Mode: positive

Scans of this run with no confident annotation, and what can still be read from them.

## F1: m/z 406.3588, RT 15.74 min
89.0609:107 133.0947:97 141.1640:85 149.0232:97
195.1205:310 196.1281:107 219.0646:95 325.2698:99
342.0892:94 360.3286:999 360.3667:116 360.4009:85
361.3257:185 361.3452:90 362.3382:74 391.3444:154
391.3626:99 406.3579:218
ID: Small ions: 141.1640 C10H21+, 89.0609 C4H9O2+.

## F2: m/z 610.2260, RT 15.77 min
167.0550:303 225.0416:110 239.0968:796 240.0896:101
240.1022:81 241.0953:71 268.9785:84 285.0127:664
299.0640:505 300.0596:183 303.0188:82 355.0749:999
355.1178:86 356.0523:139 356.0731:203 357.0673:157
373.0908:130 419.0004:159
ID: Likely siloxane background ion.

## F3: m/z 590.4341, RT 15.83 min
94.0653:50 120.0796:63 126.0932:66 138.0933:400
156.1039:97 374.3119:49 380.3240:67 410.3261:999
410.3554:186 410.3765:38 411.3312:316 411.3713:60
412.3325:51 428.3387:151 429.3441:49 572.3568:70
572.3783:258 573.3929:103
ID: Small ions: 156.1039 C8H14NO2+, 138.0933 C8H12NO+, 126.0932 C7H12NO+.
